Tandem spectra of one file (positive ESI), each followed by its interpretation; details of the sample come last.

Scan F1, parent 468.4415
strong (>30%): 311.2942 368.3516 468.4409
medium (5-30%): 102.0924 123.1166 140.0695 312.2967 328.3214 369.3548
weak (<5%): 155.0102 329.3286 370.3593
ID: [M+H]+ of C29H57NO3; a weak lead is CCCCCCCCCCCCCCCCCC(=O)OCCN1C(C)(C)CC(O)CC1(C)C or something close to it. Likely class: Fatty Acyls. Elutes at 7.9 min.
Assigned peaks: 102.0924: C5H12NO+ | 123.1166: C9H15+ | 311.2942: C20H39O2+ | 328.3214: C20H42NO2+ | 368.3516: C23H46NO2+ | 468.4409: precursor
Structure candidates for C29H57NO3 [M+H]+, most likely first: CCCCCCCCCCCCCCCCCC(=O)OCCN1C(C)(C)CC(O)CC1(C)C 0.62 | something else 0.38

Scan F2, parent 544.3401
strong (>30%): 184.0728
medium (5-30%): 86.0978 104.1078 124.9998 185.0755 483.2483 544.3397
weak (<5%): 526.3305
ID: Likely the lipid LPC 20:4 (C28H50NO7P, [M+H]+). Elutes at 6.2 min.
Assigned peaks: 104.1078: C5H14NO+ | 124.9998: C2H6O4P+ | 544.3397: precursor

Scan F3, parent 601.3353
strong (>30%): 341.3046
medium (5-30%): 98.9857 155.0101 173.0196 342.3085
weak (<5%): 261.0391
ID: Likely the lipid LPI 18:0 (C27H53O12P, [M+H]+). Elutes at 6.9 min.
Assigned peaks: 155.0101: C3H8O5P+ | 341.3046: C21H41O3+

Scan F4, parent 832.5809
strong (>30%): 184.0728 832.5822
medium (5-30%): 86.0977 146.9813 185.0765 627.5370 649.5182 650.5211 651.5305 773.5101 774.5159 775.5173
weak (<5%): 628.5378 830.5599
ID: Best ion formula, uncertain: C46H84NNaO8P+. Elutes at 7.8 min.
Assigned peaks: 146.9813: C2H5NaO4P+ | 773.5101: C43H75NaO8P+ loss of C3H9N | 774.5159: C43H76NaO8P+• | 832.5822: precursor

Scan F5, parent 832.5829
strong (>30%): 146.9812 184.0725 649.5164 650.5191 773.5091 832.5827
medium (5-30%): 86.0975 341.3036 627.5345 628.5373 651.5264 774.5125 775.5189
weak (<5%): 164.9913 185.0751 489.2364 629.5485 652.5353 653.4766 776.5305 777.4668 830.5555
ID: Best ion formula, uncertain: C46H84NNaO8P+. Elutes at 8.0 min.
Assigned peaks: 86.0975: C5H12N+ | 146.9812: C2H5NaO4P+ | 341.3036: C21H41O3+ | 489.2364: C25H39NaO6P+ | 773.5091: C43H75NaO8P+ loss of C3H9N | 832.5827: precursor

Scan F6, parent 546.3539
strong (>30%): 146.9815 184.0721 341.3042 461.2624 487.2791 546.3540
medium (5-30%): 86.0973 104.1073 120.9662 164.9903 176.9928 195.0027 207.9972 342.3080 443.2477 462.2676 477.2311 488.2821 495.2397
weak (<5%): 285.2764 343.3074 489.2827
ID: Likely the lipid LPC 18:0 (C26H54NO7P, [M+Na]+). Elutes at 6.9 min.
Assigned peaks: 86.0973: C5H12N+ | 104.1073: C5H14NO+ | 146.9815: C2H5NaO4P+ | 176.9928: C3H7NaO5P+ | 195.0027: C3H9NaO6P+ | 207.9972: C3H8NNaO6P+ | 341.3042: C21H41O3+ | 461.2624: C21H43NaO7P+ loss of C5H11N | 487.2791: C23H45NaO7P+ loss of C3H9N | 546.3540: precursor

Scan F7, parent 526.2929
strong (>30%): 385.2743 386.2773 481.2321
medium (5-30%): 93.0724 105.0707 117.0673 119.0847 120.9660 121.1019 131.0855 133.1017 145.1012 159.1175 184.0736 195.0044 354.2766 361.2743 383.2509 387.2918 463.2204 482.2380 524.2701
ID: Best ion formula, uncertain: C27H45NO7P+. Elutes at 6.2 min.
Assigned peaks: 105.0707: C8H9+ | 119.0847: C9H11+ | 121.1019: C9H13+ | 131.0855: C10H11+ | 133.1017: C10H13+ | 145.1012: C11H13+ | 159.1175: C12H15+ | 195.0044: C5H8O6P+ | 361.2743: C23H37O3+ | 385.2743: C25H37O3+ | 387.2918: C25H39O3+

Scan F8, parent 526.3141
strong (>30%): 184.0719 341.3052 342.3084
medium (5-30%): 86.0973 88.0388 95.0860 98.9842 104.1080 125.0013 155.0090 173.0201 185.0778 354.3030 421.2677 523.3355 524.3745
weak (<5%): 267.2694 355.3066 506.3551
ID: The ion is C24H49NO9P+. Elutes at 7.3 min.

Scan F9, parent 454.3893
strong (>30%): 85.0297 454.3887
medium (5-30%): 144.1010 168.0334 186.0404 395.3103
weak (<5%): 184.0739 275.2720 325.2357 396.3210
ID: The ion is C27H52NO4+. A better scan would help confirm this. Elutes at 7.6 min.

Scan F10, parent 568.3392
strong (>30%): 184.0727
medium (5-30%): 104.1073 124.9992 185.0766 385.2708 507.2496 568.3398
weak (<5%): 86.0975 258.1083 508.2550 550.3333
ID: Likely the lipid LPC 22:6 (C30H50NO7P, [M+H]+). Elutes at 6.2 min.
Assigned peaks: 104.1073: C5H14NO+ | 124.9992: C2H6O4P+ | 385.2708: C18H42O6P+ | 568.3398: precursor

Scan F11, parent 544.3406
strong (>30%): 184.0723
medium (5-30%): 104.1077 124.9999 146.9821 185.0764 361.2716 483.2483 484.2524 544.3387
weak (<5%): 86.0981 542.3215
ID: Likely the lipid LPC 20:4 (C28H50NO7P, [M+H]+). Elutes at 6.3 min.
Assigned peaks: 104.1077: C5H14NO+ | 124.9999: C2H6O4P+ | 544.3387: precursor

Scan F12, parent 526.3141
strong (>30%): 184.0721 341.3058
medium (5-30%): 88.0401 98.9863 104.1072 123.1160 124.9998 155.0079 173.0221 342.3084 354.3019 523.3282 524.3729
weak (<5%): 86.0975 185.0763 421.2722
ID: A weak lead: LPS 18:0, C24H48NO9P, [M+H]+. Elutes at 7.3 min.
Assigned peaks: 88.0401: C3H6NO2+ | 104.1072: C5H14NO+ | 123.1160: C9H15+ | 124.9998: C2H6O4P+ | 173.0221: C3H10O6P+ | 341.3058: C21H41O3+ | 354.3019: C21H40NO3+ | 421.2722: C21H42O6P+

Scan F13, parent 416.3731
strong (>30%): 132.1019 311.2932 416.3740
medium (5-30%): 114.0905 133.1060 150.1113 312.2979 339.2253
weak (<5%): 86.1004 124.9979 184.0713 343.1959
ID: [M+H]+ of C24H49NO4; a weak lead is CCCCCCCCCCCCCCCCCC(=O)OCCN(CCO)CCO or something close to it. A better scan would help confirm this. Elutes at 7.3 min.
Assigned peaks: 114.0905: C6H12NO+ | 132.1019: C6H14NO2+ | 311.2932: C20H39O2+ | 416.3740: precursor
Structure candidates for C24H49NO4 [M+H]+, most likely first: CCCCCCCCCCCCCCCCCC(=O)OCCN(CCO)CCO 0.58 | something else 0.42

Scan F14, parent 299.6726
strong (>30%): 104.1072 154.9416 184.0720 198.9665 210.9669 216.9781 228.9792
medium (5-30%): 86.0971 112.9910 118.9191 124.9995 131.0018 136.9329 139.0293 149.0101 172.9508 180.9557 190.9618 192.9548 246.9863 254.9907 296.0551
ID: By mass alone: 86.0971 C5H12N+. No confident formula. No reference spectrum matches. Elutes at 7.0 min.

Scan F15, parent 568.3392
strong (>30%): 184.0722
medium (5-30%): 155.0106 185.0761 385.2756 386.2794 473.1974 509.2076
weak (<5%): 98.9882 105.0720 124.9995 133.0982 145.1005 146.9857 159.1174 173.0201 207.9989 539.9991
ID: Best ion formula, uncertain: C30H51NO7P+. Elutes at 6.2 min.
Assigned peaks: 124.9995: C2H6O4P+ | 155.0106: C3H8O5P+ | 173.0201: C3H10O6P+ | 385.2756: C25H37O3+

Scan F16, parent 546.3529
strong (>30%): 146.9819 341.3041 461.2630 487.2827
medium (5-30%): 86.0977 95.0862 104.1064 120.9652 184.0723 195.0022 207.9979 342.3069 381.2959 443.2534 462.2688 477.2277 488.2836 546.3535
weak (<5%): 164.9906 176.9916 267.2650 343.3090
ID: Likely the lipid LPC 18:0 (C26H54NO7P, [M+Na]+). Elutes at 6.9 min.
Assigned peaks: 95.0862: C7H11+ | 104.1064: C5H14NO+ | 146.9819: C2H5NaO4P+ | 176.9916: C3H7NaO5P+ | 195.0022: C3H9NaO6P+ | 207.9979: C3H8NNaO6P+ | 341.3041: C21H41O3+ | 381.2959: C21H42NaO4+ | 443.2534: C21H41NaO6P+ | 461.2630: C21H43NaO7P+ loss of C5H11N | 487.2827: C23H45NaO7P+ loss of C3H9N | 546.3535: precursor

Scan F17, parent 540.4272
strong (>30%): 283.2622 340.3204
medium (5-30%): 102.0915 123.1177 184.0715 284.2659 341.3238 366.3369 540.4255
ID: Ion C31H58NO6+, likely [M+H]+ of C31H57NO6; structure open. Likely class: Fatty Acyls. Elutes at 7.3 min.
Assigned peaks: 102.0915: C5H12NO+ | 123.1177: C9H15+ | 283.2622: C18H35O2+ | 340.3204: C21H42NO2+ | 366.3369: C23H44NO2+ | 540.4255: precursor
Structure candidates for C31H57NO6 [M+H]+, most likely first: CCCCCCCCCCCCCCCC(=O)OCCN1C(C)(C)CC(OC(=O)CCC(=O)O)CC1(C)C (in silico) 0.23 | something else 0.77

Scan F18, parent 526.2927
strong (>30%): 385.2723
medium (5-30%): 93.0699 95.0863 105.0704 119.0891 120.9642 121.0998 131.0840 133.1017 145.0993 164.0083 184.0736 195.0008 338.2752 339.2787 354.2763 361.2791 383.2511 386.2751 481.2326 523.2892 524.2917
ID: The ion is C27H45NO7P+. Elutes at 6.1 min.

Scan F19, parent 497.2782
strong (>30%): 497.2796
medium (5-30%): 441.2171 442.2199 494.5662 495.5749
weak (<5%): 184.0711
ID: The ion is C28H43NaO4P+. Another ion of the same compound would help confirm this. Elutes at 7.7 min.

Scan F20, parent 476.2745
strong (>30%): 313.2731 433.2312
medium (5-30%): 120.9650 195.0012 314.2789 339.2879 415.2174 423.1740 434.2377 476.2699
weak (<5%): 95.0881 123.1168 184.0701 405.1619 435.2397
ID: Likely the lipid LPE 16:0 (C21H44NO7P, [M+Na]+). Another ion of the same compound would help confirm this. Elutes at 6.4 min.
Assigned peaks: 123.1168: C9H15+ | 313.2731: C19H37O3+ | 339.2879: C19H40NaO3+ | 433.2312: C19H39NaO7P+ loss of C2H5N | 476.2699: precursor

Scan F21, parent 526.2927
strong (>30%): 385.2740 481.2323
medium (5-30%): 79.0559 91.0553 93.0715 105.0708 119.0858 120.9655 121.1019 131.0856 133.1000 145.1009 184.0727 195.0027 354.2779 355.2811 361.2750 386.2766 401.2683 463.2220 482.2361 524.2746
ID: Best ion formula, uncertain: C27H45NO7P+. Elutes at 6.2 min.

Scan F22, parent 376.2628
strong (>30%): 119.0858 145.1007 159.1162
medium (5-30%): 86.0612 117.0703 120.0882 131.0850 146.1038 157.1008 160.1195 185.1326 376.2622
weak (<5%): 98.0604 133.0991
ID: Best ion formula, uncertain: C26H34NO+. Elutes at 7.5 min.
Assigned peaks: 86.0612: C4H8NO+ | 98.0604: C5H8NO+ | 117.0703: C9H9+ | 119.0858: C9H11+ | 131.0850: C10H11+ | 145.1007: C11H13+ | 157.1008: C12H13+ | 159.1162: C12H15+ | 185.1326: C14H17+ | 376.2622: precursor

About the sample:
Source: Mus musculus
Instrument: impact
Preparation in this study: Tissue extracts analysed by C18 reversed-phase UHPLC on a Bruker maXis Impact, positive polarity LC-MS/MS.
Sample: material: vagina; method: C18 RP-UHPLC positive maXis Impact; treatment: GBS colonization
